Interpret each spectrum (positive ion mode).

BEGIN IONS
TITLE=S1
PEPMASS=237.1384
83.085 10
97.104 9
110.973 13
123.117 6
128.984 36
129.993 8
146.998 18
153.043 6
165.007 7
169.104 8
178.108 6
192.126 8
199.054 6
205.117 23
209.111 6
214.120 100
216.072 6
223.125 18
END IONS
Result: Small ions: 123.117 C9H15+, 83.085 C6H11+. tR 8.6 min.

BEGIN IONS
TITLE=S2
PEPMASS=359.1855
175.038 7 C10H7O3+
177.046 4
203.032 3
215.034 5 C12H7O4+
237.004 3
245.085 2
250.073 2
257.080 12 C15H13O4+
258.077 3
259.079 4
268.042 2
268.088 10
271.101 8
287.063 3
313.142 100 C19H21O4+
314.145 10
321.146 16
359.187 7 precursor
END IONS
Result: C21H27O5+; most likely C21H26O5 as [M+H]+. No structure assigned. This scan alone may not settle the call. tR 8.1 min.

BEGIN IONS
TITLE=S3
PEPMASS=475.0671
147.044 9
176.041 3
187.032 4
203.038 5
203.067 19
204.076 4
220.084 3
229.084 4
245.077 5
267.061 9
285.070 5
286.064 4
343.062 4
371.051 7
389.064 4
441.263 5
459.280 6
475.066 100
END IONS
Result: Neutral losses: C3H2O3 to 389.064. tR 3.5 min.

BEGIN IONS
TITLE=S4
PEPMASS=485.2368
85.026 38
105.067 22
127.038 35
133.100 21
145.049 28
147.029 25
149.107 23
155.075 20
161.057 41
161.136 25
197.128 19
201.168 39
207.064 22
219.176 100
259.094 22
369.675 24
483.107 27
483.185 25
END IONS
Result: Best ion formula, uncertain: C24H37O10+. Some main peaks are unassigned, so the spectrum may be mixed. tR 2.8 min.

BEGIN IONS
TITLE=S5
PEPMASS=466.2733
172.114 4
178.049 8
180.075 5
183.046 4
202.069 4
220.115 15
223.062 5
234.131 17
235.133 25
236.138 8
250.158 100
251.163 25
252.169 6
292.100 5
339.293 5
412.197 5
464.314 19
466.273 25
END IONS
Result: Formula candidates: C24H40N3O4S+ (83% of fragment height). tR 9.1 min.

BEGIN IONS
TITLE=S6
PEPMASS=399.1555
134.060 100 C8H8NO+
135.064 7
152.069 15 C8H10NO2+
159.082 3
166.052 4
229.081 3
230.091 3
234.111 12 C13H16NO3+
235.118 3
257.066 3
266.070 5
275.074 5
349.059 5
371.108 3
377.159 4
381.138 4
397.273 5
399.155 36 precursor
END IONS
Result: Best ion formula, uncertain: C21H23N2O6+. tR 5.5 min.

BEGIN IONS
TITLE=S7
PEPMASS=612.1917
85.029 3
129.054 4
153.013 3
207.067 4
224.109 3
273.063 12
287.130 4
288.086 100 C15H14NO5+
289.088 22
301.067 4 C16H13O6+
303.086 20 C16H15O6+
449.139 3
450.138 12 C21H24NO10+
451.134 6 C25H23O8+
465.137 5 C22H25O11+
609.176 9
609.275 3
612.193 21 precursor
END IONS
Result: C27H34NO15+; most likely C27H33NO15 as [M+H]+. No structure assigned. tR 2.8 min.

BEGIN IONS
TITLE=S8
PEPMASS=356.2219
86.023 7 C3H4NO2+
104.031 3
121.061 2
135.043 24 C8H7O2+
178.083 9
178.110 3
194.080 51 C10H12NO3+
195.085 4
230.090 3
248.926 3
279.057 2
299.911 4
300.087 3
330.897 3
331.055 4
349.047 7
354.137 4
356.222 100 precursor
END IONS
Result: Best ion formula, uncertain: C22H30NO3+. This scan alone may not settle the call. tR 6.5 min.

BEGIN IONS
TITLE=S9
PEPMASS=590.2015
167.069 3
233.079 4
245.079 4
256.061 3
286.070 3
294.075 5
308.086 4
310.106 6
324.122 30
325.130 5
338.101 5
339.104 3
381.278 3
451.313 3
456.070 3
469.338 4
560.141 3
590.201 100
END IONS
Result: Formula candidates: C32H32NO10+ (79% of fragment height). tR 7.4 min.

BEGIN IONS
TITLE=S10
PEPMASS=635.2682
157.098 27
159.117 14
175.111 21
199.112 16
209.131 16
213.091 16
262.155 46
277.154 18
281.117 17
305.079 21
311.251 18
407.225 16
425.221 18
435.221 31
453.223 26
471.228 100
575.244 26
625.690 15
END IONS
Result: Neutral losses: C2H4O2 to 575.244. Small ions: 159.117 C12H15+. tR 3.5 min.

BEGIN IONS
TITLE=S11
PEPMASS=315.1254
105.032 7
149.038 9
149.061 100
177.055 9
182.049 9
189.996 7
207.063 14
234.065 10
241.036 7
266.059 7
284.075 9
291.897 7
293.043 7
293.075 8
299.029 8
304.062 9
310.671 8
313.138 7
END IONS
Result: Best ion formula, uncertain: C18H19O5+. This scan alone may not settle the call. tR 3.3 min.

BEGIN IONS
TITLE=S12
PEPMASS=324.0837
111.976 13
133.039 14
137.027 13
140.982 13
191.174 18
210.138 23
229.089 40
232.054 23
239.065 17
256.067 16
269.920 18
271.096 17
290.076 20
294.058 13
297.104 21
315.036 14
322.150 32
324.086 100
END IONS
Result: Ion formula C16H15NNaO5+; adduct and structure open. Another ion of the same compound would help confirm this. Some main peaks are unassigned, so the spectrum may be mixed. tR 5.3 min.

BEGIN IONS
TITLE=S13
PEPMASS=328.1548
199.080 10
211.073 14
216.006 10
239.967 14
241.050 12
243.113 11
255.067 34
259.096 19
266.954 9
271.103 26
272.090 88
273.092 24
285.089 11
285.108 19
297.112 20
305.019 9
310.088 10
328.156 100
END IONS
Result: Best ion formula, uncertain: C19H22NO4+. tR 4.1 min.

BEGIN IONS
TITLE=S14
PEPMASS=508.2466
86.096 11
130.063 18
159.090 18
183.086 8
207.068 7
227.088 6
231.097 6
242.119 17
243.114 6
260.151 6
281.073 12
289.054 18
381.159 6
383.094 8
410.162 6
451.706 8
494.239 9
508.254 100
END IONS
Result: Small ions: 86.096 C5H12N+. tR 3.3 min.

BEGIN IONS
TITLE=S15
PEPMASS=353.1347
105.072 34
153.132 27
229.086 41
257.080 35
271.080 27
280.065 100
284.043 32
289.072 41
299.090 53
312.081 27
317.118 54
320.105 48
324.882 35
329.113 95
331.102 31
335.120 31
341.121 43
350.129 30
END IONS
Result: Best ion formula, uncertain: C21H21O5+. This scan alone may not settle the call. Some main peaks are unassigned, so the spectrum may be mixed. tR 7.0 min.

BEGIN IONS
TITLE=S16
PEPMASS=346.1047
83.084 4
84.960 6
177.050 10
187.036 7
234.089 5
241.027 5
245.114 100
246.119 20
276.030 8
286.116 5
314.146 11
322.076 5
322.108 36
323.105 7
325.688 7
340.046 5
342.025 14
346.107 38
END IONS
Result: Ion formula C19H17NNaO4+; adduct and structure open. Another ion of the same compound would help confirm this. Some main peaks are unassigned, so the spectrum may be mixed. tR 6.6 min.

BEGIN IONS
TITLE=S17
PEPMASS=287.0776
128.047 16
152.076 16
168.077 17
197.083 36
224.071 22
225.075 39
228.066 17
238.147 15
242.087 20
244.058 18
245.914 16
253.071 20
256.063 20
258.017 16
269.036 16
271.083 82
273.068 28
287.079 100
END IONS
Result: Formula candidates: C13H11N4O4+ (46% of fragment height). tR 4.9 min.

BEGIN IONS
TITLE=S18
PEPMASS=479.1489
146.069 4
208.090 5
228.105 3
251.070 100 C16H11O3+
252.071 15
259.032 3
266.070 10
269.078 21
270.082 3
275.075 5
319.962 4
371.081 3
371.116 5
402.988 4
415.025 3
420.090 3
445.196 3
479.146 10 precursor
END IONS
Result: Ion formula C28H24NaO6+; adduct and structure open. This scan alone may not settle the call. tR 6.0 min.

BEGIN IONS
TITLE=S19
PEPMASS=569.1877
147.043 6 C9H7O2+
175.037 11 C10H7O3+
177.057 4
203.030 9
207.065 6 C11H11O4+
231.101 8 C14H15O3+
245.079 100 C14H13O4+
246.085 23
302.070 18
303.007 5
303.066 6 C19H11O4+
338.112 7
339.108 6 C16H19O8+
407.107 5
407.131 8 C20H23O9+
436.386 6
471.002 5
527.163 8
END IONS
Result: C26H33O14+; most likely C26H32O14 as [M+H]+. No structure assigned. tR 2.9 min.

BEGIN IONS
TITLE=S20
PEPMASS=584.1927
284.055 15 C15H10NO5+
285.060 3
298.073 5 C16H12NO5+
310.072 8 C17H12NO5+
311.072 2
322.108 3
324.087 8 C18H14NO5+
325.091 5 C15H17O8+
339.109 18
340.065 2
340.117 100 C19H18NO5+
341.121 17
342.120 2
581.248 4
584.192 47 precursor
END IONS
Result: Tentatively Cn1c2c(OC3c4c(ccc5ccc(=O)oc45)OC(C)(C)C3O)c(O)ccc2c(=O)c2c(O)cc3c(c21)C=CC(C)(C)O3 or a related isomer (C33H29NO9, [M+H]+). tR 7.7 min.
Possible structures for C33H29NO9 [M+H]+ (probability): Cn1c2c(OC3c4c(ccc5ccc(=O)oc45)OC(C)(C)C3O)c(O)ccc2c(=O)c2c(O)cc3c(c21)C=CC(C)(C)O3, p=0.41; none of these, p=0.59

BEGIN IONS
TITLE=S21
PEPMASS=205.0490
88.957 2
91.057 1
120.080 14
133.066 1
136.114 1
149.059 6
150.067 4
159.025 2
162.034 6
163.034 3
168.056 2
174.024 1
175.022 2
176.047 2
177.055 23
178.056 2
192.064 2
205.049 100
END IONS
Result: Neutral losses: CO to 177.055. tR 6.1 min.

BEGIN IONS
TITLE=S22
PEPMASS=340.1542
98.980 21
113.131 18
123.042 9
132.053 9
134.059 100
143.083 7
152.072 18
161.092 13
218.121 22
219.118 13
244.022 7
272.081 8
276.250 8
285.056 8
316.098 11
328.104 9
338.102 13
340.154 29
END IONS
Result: Best ion formula, uncertain: C20H22NO4+. tR 7.8 min.

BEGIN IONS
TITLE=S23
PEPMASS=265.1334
84.960 5
86.024 13
103.052 6
105.033 5 C7H5O+
121.026 9
144.080 100 C10H10N+
145.084 10
159.036 5
180.041 5
180.065 5
181.077 7 C12H9N2+
218.071 7
219.054 5
238.059 6
248.060 6
248.944 7
256.055 11
265.134 27 precursor
END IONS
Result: Best ion formula, uncertain: C17H17N2O+. tR 4.7 min.
Possible structures for C17H16N2O [M+H]+ (probability): N-[2-(1H-indol-3-yl)ethyl]benzamide, O=C(NCCc1c[nH]c2ccccc12)c1ccccc1, p=0.29; none of these, p=0.71

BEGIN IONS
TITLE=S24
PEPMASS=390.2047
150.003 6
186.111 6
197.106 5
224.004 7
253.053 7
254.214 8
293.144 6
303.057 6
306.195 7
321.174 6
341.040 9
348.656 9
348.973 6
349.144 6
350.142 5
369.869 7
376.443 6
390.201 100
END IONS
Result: Best ion formula, uncertain: C23H29NNaO3+. Another ion of the same compound would help confirm this. tR 8.5 min.

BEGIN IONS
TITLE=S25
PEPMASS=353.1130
224.061 3
252.049 2
253.060 2 C14H9N2O3+
257.057 2
269.056 3 C14H9N2O4+
270.060 2
282.058 2
295.071 10 C16H11N2O4+
298.058 15
299.064 2
309.086 2 C17H13N2O4+
312.073 2
321.088 2 C18H13N2O4+
323.064 16 C17H11N2O5+
324.072 5
325.117 6 C18H17N2O4+
338.095 2
353.113 100 precursor
END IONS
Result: Best ion formula, uncertain: C19H17N2O5+. tR 4.8 min.

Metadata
Sample origin: Citrus sinensis
Acquired on: maXis 4G
Preparation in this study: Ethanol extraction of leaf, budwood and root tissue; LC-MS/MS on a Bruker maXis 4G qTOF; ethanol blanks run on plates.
Disease rating: 3
Extract: ethanol
Genotype: rootstock Swingle
Setting: orchard grove
Material: Roots
Strain: Valencia scion
Dataset: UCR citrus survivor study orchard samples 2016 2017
